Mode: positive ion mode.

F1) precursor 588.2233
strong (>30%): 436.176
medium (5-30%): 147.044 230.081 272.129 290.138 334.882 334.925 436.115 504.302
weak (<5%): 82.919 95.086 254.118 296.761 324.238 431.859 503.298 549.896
Candidate ion formulas, none certain: C33H34NO9+ (score 0.55, explains 61%). If C33H34NO9+: fragments: 436.176 C25H26NO6+, 290.138 C16H20NO4+, 272.129 C16H18NO3+, 254.118 C16H16NO2+, 230.081 C13H12NO3+, 147.044 C9H7O2+. RT = 6.3 min

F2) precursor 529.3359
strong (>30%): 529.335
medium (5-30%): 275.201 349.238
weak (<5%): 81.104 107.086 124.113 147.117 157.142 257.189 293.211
Candidate ion formulas, none certain: C28H49O9+ (score 0.67, explains 84%). If right, neutral C28H48O9, [M+H]+. If C28H49O9+: assigned ions: 349.238 C21H33O4+, 293.211 C18H29O3+, 275.201 C18H27O2+, 257.189 C18H25O+. RT = 6.0 min

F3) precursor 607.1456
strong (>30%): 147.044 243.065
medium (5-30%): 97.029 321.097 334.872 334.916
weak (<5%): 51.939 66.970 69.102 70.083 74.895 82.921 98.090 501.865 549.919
Candidate ion formulas, none certain: C31H27O13+ (score 0.56, explains 56%). If right, neutral C31H26O13, [M+H]+. If C31H27O13+: assigned ions: 321.097 C16H17O7+, 243.065 C14H11O4+, 147.044 C9H7O2+, 97.029 C5H5O2+. RT = 6.9 min

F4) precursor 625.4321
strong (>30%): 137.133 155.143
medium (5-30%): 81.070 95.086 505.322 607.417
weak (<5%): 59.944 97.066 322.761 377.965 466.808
Candidate ion formulas, none certain: C35H61O9+ (score 0.59, explains 63%). If right, neutral C35H60O9, [M+H]+. If C35H61O9+: fragment formulas: 155.143 C10H19O+, 137.133 C10H17+, 95.086 C7H11+, 81.070 C6H9+. RT = 6.0 min

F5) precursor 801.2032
strong (>30%): 177.055 [C10H9O3+]
medium (5-30%): 145.029 [C9H5O2+] 147.044 [C9H7O2+] 317.066 [C16H13O7+]
Tentatively COc1cc(C=CC(=O)OCC2OC(Oc3c(-c4ccc(O)c(OC)c4)oc4cc(O)cc(O)c4c3=O)C(O)C(OC(=O)C=Cc3ccc(O)cc3)C2O)ccc1O or a related isomer (C41H36O17, [M+H]+). Likely class: Flavonoids. RT = 6.9 min.
Possible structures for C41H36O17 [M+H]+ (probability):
  COc1cc(C=CC(=O)OCC2OC(Oc3c(-c4ccc(O)c(OC)c4)oc4cc(O)cc(O)c4c3=O)C(O)C(OC(=O)C=Cc3ccc(O)cc3)C2O)ccc1O 0.25
  other 0.75

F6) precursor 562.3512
strong (>30%): 184.074 [C5H15NO4P+]
medium (5-30%): 82.014 334.847 334.884 334.953 414.443 447.181 521.220
Ion C28H53NO8P+, likely [M+H]+ of C28H52NO8P; structure open. Likely class: Glycerophospholipids. RT = 7.1 min

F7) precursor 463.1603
strong (>30%): 301.107 [C17H17O5+]
medium (5-30%): 167.034 [C8H7O4+] 287.055 [C15H11O6+]
weak (<5%): 161.060 [C10H9O2+]
Ion C23H27O10+, likely [M+H]+ of C23H26O10; structure open. Likely class: Flavonoids. RT = 6.3 min

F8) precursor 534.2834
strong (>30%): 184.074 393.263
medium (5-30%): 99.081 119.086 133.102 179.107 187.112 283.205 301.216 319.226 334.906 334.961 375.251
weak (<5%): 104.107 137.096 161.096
Candidate ion formulas, none certain: C32H40NO6+ (score 0.10, explains 84%). Precursor loses C2H8NO4P to 393.263. By mass alone: 133.102 C10H13+, 119.086 C9H11+, 99.081 C6H11O+. RT = 6.9 min

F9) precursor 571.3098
strong (>30%): 413.179 [C19H26N4NaO5+]
medium (5-30%): 265.141 411.201 [C20H28N4NaO4+]
weak (<5%): 91.924 185.042 191.142 267.159
Best ion formula, uncertain: C28H44N4NaO7+. Another ion of the same compound would help confirm this. RT = 7.2 min

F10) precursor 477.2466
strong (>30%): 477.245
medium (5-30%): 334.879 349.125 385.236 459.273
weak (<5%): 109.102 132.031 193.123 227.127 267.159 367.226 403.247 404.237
Precursor loses C2H2O3 to 403.247. By mass alone: 109.102 C8H13+. RT = 7.2 min

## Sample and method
Source: Picea glauca
MS platform: Orbitrap Fusion
This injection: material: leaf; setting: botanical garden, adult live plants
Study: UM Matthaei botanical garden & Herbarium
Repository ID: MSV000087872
